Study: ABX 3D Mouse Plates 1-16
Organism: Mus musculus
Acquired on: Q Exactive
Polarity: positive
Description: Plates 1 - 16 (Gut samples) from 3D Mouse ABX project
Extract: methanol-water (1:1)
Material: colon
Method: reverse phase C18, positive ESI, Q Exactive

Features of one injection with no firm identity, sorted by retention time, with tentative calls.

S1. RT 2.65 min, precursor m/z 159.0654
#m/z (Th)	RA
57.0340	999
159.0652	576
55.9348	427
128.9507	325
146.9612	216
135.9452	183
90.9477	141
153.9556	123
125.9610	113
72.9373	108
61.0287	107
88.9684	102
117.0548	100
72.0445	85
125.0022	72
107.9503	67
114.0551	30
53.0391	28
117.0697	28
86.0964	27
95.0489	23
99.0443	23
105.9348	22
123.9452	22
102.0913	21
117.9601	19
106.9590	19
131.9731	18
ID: Best ion formula, uncertain: C7H11O4+. Possibly formed in the source.

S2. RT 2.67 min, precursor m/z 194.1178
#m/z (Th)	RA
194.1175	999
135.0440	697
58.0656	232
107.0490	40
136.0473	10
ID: [M]+ of C11H16NO2; best candidate, uncertain: (4-carboxyphenyl)methyl-trimethylazanium, C[N+](C)(C)Cc1ccc(C(=O)O)cc1.
Ranked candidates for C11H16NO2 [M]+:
  (4-carboxyphenyl)methyl-trimethylazanium, C[N+](C)(C)Cc1ccc(C(=O)O)cc1 (0.58)
  (3-carboxyphenyl)methyl-trimethylazanium, C[N+](C)(C)Cc1cccc(C(=O)O)c1 (0.06)
  none of these (0.36)
Peak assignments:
  58.0656 C3H8N+
  107.0490 C7H7O+ (C4H9NO lost)
  135.0440 C8H7O2+ (C3H9N lost)
  194.1175 C11H16NO2+ (precursor)

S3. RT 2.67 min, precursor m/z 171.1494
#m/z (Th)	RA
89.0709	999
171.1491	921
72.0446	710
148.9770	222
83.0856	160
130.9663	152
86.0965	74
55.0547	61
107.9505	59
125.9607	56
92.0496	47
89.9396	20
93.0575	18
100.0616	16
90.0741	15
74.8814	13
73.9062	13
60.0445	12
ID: [M+H]+ of C9H18N2O; best candidate, uncertain: 3-Cyclohexyl-1,1-dimethylurea, CN(C)C(=O)NC1CCCCC1.
Ranked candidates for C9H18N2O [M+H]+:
  3-Cyclohexyl-1,1-dimethylurea, CN(C)C(=O)NC1CCCCC1 (0.57)
  none of these (0.43)
Peak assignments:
  55.0547 C4H7+
  72.0446 C3H6NO+ (C6H13N lost)
  83.0856 C6H11+ (C3H8N2O lost)
  86.0965 C5H12N+ (C4H7NO lost)
  89.0709 C3H9N2O+ (C6H10 lost)
  92.0496 C6H6N+ (C3H13NO lost)
  171.1491 C9H19N2O+ (precursor)

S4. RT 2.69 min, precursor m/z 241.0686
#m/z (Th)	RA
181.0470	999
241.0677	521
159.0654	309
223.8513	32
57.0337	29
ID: [M+Na]+ of C9H14O6, probably triacetin, CC(=O)OCC(COC(C)=O)OC(C)=O.
Ranked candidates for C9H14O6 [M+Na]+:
  triacetin, CC(=O)OCC(COC(C)=O)OC(C)=O (0.78)
  none of these (0.22)
Peak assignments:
  159.0654 C7H11O4+ (C2H3NaO2 lost)
  181.0470 C7H10NaO4+ (C2H4O2 lost)
  241.0677 C9H14NaO6+ (precursor)

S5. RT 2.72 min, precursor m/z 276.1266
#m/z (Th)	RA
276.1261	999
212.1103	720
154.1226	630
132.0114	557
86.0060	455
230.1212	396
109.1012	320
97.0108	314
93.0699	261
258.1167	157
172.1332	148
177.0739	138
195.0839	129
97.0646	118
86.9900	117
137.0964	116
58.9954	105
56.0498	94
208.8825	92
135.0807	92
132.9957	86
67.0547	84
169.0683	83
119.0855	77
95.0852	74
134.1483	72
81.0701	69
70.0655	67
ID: [M+H]+ of C12H21NO4S; best candidate, uncertain: 2-(7-carboxyheptyl)-1,3-thiazolidine-4-carboxylic acid, O=C(O)CCCCCCCC1NC(C(=O)O)CS1.
Ranked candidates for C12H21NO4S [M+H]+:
  2-(7-carboxyheptyl)-1,3-thiazolidine-4-carboxylic acid, O=C(O)CCCCCCCC1NC(C(=O)O)CS1 (0.66)
  none of these (0.34)
Peak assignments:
  56.0498 C3H6N+
  58.9954 C2H3S+
  67.0547 C5H7+
  70.0655 C4H8N+
  81.0701 C6H9+
  86.0060 C3H4NS+
  86.9900 C3H3OS+
  93.0699 C7H9+
  95.0852 C7H11+
  97.0108 C5H5S+
  97.0646 C6H9O+
  109.1012 C8H13+
  119.0855 C9H11+
  132.0114 C4H6NO2S+
  132.9957 C4H5O3S+
  135.0807 C9H11O+
  137.0964 C9H13O+
  154.1226 C9H16NO+
  169.0683 C9H13OS+
  172.1332 C9H18NO2+
  177.0739 C11H13S+ (CH9NO4 lost)
  195.0839 C11H15OS+ (CH7NO3 lost)
  212.1103 C11H18NOS+ (CH2O2 + H2O lost)
  230.1212 C11H20NO2S+ (CH2O2 lost)
  258.1167 C12H20NO3S+ (H2O lost)
  276.1261 C12H22NO4S+ (precursor)

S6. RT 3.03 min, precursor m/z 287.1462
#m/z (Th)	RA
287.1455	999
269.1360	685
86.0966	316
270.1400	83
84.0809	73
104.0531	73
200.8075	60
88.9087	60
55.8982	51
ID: Mass differences fit H2O to 269.1360. By mass alone: 86.0966 C5H12N+, 84.0809 C5H10N+.

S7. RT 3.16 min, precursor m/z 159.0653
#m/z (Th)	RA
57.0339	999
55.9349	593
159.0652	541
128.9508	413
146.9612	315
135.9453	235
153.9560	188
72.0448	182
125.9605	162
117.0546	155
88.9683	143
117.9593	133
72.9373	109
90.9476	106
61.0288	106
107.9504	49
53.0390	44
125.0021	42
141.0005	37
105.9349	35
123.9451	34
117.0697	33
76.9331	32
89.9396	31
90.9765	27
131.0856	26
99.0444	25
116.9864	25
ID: Best ion formula, uncertain: C7H11O4+. Possibly formed in the source.

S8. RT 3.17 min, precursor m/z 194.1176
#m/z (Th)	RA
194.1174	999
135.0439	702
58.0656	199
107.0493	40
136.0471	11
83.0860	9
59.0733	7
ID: [M]+ of C11H16NO2; best candidate, uncertain: (4-carboxyphenyl)methyl-trimethylazanium, C[N+](C)(C)Cc1ccc(C(=O)O)cc1.
Ranked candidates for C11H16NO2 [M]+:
  (4-carboxyphenyl)methyl-trimethylazanium, C[N+](C)(C)Cc1ccc(C(=O)O)cc1 (0.58)
  (3-carboxyphenyl)methyl-trimethylazanium, C[N+](C)(C)Cc1cccc(C(=O)O)c1 (0.06)
  none of these (0.36)
Peak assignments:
  58.0656 C3H8N+
  107.0493 C7H7O+ (C4H9NO lost)
  135.0439 C8H7O2+ (C3H9N lost)
  194.1174 C11H16NO2+ (precursor)
